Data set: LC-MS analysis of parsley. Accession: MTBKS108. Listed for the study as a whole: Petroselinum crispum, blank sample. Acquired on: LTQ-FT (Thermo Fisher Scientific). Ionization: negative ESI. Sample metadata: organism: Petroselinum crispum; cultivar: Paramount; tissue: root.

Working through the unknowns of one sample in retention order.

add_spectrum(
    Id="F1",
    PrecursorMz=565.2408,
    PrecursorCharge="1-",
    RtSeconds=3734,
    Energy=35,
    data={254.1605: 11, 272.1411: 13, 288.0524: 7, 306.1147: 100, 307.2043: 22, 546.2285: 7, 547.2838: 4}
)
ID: No confident match or formula.

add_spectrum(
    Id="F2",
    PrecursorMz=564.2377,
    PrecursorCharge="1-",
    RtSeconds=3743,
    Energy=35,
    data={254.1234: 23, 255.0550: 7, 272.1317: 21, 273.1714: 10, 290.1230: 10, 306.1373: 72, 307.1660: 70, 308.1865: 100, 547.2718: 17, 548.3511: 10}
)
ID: Candidate ion formulas, none certain: C27H38N3O8S- (78% of fragment height).

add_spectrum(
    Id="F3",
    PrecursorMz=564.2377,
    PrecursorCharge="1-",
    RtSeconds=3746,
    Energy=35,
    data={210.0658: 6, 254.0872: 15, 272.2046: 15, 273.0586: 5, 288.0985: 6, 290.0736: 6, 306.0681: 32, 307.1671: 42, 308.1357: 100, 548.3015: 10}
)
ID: Candidate ion formulas, none certain: C27H38N3O8S- (72% of fragment height).

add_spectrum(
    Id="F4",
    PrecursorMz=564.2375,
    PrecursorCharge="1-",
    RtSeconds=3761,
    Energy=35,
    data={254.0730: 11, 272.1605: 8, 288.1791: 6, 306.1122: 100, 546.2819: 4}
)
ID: Candidate ion formulas, none certain: C27H38N3O8S- (85% of fragment height).

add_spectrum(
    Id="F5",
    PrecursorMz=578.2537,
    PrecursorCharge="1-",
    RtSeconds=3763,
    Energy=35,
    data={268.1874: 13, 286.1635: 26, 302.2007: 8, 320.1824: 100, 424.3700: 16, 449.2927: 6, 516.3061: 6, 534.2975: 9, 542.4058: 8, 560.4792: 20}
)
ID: Candidate ion formulas, none certain: C28H40N3O8S- (56% of fragment height).

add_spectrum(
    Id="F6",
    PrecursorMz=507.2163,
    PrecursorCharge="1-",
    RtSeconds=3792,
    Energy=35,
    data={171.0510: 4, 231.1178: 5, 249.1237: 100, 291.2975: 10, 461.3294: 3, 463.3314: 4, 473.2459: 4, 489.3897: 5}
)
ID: Candidate ion formulas, none certain: C25H35N2O7S- (40% of fragment height).

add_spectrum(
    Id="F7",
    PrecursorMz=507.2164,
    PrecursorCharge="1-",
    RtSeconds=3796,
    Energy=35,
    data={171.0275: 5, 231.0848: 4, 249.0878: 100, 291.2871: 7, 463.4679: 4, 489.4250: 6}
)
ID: Candidate ion formulas, none certain: C25H35N2O7S- (56% of fragment height).

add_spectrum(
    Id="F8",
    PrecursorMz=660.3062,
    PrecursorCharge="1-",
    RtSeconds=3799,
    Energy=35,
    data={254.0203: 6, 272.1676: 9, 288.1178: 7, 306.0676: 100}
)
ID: No confident match or formula.

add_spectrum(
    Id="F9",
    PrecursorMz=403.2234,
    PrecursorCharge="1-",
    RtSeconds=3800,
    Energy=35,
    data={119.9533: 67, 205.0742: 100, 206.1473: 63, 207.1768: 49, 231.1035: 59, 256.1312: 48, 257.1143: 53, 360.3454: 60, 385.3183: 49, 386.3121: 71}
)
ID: Ion formula probably C22H31N2O5-. A better scan would help confirm this. Some main peaks are unassigned, so the spectrum may be mixed.

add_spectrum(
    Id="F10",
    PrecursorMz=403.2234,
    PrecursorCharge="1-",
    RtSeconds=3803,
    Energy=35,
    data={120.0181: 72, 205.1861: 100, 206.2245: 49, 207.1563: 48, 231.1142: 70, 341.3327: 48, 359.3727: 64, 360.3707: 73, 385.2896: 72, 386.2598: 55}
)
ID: Ion formula probably C22H31N2O5-. A better scan would help confirm this. Some main peaks are unassigned, so the spectrum may be mixed.

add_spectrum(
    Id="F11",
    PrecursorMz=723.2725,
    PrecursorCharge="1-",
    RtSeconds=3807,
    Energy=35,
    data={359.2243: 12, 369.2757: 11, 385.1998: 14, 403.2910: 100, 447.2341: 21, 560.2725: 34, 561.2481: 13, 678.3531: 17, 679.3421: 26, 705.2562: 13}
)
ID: Candidate ion formulas, none certain: C32H43N4O15- (62% of fragment height).

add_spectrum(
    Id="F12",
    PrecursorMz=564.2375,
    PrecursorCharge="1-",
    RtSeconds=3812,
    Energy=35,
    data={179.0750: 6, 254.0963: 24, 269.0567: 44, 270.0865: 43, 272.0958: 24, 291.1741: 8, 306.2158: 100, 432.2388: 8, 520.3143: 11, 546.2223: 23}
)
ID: Candidate ion formulas, none certain: C27H38N3O8S- (69% of fragment height).

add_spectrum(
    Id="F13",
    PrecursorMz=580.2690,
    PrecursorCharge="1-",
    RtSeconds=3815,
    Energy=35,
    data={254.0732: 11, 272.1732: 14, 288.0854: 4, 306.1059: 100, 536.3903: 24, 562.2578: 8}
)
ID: Candidate ion formulas, none certain: C28H42N3O8S- (76% of fragment height).

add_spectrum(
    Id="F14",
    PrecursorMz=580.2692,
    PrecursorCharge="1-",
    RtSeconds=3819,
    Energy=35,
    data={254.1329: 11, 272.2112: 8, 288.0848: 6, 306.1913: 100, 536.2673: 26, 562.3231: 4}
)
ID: Candidate ion formulas, none certain: C28H42N3O8S- (84% of fragment height).

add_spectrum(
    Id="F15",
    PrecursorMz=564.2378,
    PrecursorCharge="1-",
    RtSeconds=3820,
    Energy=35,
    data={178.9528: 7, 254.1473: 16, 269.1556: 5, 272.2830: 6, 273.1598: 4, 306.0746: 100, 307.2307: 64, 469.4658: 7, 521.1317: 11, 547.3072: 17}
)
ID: Candidate ion formulas, none certain: C27H38N3O8S- (71% of fragment height).
